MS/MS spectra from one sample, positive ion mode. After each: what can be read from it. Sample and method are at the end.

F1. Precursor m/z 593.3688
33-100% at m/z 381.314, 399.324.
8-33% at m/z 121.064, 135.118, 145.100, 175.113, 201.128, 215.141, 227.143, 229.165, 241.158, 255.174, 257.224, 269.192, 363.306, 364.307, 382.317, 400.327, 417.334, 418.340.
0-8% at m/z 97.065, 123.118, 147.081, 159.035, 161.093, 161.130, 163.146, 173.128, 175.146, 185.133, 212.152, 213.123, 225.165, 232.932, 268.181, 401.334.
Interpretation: Best ion formula, uncertain: C33H53O9+. Another ion of the same compound would help confirm this. Retention 365 s.

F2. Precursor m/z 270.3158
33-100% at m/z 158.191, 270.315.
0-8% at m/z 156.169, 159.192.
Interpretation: [M]+ of C18H40N, probably Dimethyldioctylammonium, CCCCCCCC[N+](C)(C)CCCCCCCC. Likely class: Organonitrogen compounds. Retention 371 s.
Chance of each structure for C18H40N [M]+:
- Dimethyldioctylammonium, CCCCCCCC[N+](C)(C)CCCCCCCC: 82%
- something else: 18%

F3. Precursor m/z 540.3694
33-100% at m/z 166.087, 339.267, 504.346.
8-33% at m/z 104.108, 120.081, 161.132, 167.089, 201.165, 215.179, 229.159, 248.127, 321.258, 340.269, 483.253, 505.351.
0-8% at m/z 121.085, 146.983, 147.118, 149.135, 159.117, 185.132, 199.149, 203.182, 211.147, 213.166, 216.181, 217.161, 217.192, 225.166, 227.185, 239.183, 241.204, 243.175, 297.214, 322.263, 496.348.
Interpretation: Fragments: 504.346 C33H46NO3+, 321.258 C24H33+, 166.087 C9H12NO2+. [M+H]+ of C33H49NO5, probably Phe-DCA, CC(CCC(=O)NC(Cc1ccccc1)C(=O)O)C1CCC2C3CCC4CC(O)CCC4(C)C3CC(O)C12C. Likely class: Steroids and steroid derivatives. Retention 385 s.
Chance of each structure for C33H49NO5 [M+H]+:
- Phe-DCA, CC(CCC(=O)NC(Cc1ccccc1)C(=O)O)C1CCC2C3CCC4CC(O)CCC4(C)C3CC(O)C12C: 71%
- Phenylalanine conjugated chenodeoxycholic acid, CC(CCC(=O)NC(Cc1ccccc1)C(=O)O)C1CCC2C3C(O)CC4CC(O)CCC4(C)C3CCC12C: 4%
- something else: 25%

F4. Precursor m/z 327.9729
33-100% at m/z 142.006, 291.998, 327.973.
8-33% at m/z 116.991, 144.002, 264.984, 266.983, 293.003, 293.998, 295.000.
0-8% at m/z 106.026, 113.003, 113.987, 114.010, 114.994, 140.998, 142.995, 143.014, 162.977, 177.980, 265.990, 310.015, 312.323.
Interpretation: Ion C9H6Cl2F6NO+, likely [M+H]+ of C9H5Cl2F6NO; structure open. Retention 392 s.

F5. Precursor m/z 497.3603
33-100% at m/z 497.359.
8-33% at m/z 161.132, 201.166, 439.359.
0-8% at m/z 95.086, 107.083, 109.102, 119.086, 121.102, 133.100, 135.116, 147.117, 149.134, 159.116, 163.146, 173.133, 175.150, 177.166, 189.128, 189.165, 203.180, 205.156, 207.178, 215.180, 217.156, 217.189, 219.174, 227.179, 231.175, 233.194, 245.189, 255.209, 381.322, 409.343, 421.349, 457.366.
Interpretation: Best ion formula, uncertain: C30H50NaO4+. This scan alone may not settle the call. Retention 394 s.

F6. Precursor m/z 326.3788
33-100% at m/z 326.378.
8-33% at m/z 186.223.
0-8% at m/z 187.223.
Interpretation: The ion is C22H48N+. This scan alone may not settle the call. Retention 441 s.

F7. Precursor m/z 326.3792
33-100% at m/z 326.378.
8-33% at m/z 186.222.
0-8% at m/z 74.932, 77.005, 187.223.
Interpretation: [M]+ of C22H48N; a weak lead is Didecyl-dimethylammonium, CCCCCCCCCC[N+](C)(C)CCCCCCCCCC or something close to it. Likely class: Organonitrogen compounds. Retention 442 s.
Chance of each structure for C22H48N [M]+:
- Didecyl-dimethylammonium, CCCCCCCCCC[N+](C)(C)CCCCCCCCCC: 68%
- something else: 32%

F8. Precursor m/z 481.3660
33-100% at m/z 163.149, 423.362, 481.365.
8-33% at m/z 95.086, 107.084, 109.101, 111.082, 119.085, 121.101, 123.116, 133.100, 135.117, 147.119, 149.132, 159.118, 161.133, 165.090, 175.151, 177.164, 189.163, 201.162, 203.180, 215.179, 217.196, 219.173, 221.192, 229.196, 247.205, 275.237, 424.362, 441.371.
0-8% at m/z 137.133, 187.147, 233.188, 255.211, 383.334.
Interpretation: Assigned ions: 203.180 C15H23+, 165.090 C10H13O2+, 163.149 C12H19+. Ion C30H50NaO3+, likely [M+Na]+ of C30H50O3; structure open. Retention 446 s.

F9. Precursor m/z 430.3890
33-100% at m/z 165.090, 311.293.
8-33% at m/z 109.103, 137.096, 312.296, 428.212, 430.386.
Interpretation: The ion is C25H52NO4+. This scan alone may not settle the call. Retention 448 s.

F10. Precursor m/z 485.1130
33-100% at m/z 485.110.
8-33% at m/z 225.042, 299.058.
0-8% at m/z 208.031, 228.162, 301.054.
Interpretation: Best ion formula, uncertain: C23H21F3N2NaO3S+. Another ion of the same compound would help confirm this. Retention 472 s.

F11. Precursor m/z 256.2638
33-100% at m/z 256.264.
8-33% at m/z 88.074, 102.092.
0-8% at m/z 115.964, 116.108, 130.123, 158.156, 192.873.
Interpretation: [M+H]+ of C16H33NO; a weak lead is Palmitamide, CCCCCCCCCCCCCCCC(N)=O or something close to it. This scan alone may not settle the call. Retention 475 s.
Chance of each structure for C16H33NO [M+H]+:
- Palmitamide, CCCCCCCCCCCCCCCC(N)=O: 52%
- something else: 48%

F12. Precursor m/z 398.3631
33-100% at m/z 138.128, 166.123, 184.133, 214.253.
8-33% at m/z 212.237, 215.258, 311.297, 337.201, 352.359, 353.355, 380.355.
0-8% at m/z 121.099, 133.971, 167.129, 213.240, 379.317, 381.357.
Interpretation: Assigned ions: 214.253 C14H32N+, 184.133 C10H18NO2+, 166.123 C10H16NO+. Ion C24H48NO3+, likely [M+H]+ of C24H47NO3; structure open. Likely class: Fatty Acyls. Retention 490 s.
Chance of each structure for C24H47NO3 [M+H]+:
- CCCCCCCCCCCCCCNC(=O)CCCCCCCCC(=O)O (in silico): 20%
- something else: 80%

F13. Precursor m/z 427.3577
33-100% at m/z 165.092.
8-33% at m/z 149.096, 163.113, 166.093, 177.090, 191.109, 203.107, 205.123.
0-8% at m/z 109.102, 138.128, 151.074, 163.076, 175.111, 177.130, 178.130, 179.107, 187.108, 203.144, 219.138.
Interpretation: Ion C29H47O2+, likely [M+H]+ of C29H46O2; structure open. Likely class: Prenol lipids. This scan alone may not settle the call. Retention 502 s.
Chance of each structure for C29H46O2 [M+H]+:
- CC(C)=CCCC(C)=CCCC(C)CCCC1(C)CCc2c(C)c(O)c(C)c(C)c2O1: 30%
- CC(C)=CCCC(C)=CCCC(C)=CCCC(C)CCc1c(C)c(O)c(C)c(C)c1O: 5%
- something else: 65%

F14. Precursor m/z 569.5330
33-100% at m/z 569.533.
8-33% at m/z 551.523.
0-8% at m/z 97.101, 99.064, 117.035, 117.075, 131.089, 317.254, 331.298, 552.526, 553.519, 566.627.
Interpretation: Reads as inorganic or metal-containing ion. This scan alone may not settle the call. Retention 508 s.

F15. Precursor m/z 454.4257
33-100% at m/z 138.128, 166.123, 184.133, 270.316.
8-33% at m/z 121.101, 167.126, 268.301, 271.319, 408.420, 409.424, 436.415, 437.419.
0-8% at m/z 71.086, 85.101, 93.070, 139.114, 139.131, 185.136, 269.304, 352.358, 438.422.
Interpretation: Fragments: 436.415 C28H54NO2+, 408.420 C27H54NO+, 270.316 C18H40N+, 184.133 C10H18NO2+, 166.123 C10H16NO+, 138.128 C9H16N+. [M+H]+ of C28H55NO3; a weak lead is 10-(octadecylamino)-10-oxodecanoic acid, CCCCCCCCCCCCCCCCCCNC(=O)CCCCCCCCC(=O)O or something close to it. Retention 555 s.
Chance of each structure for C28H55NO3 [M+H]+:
- 10-(octadecylamino)-10-oxodecanoic acid, CCCCCCCCCCCCCCCCCCNC(=O)CCCCCCCCC(=O)O: 69%
- something else: 31%

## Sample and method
Organism or sample type: Acinonyx jubatus
MS platform: maXis
Study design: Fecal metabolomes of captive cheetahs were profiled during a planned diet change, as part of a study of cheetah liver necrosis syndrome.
Method: C18 UHPLC, maXis Q-TOF, positive mode
Treatment: beef-only diet
Material: feces
Extract: 50% methanol
Title: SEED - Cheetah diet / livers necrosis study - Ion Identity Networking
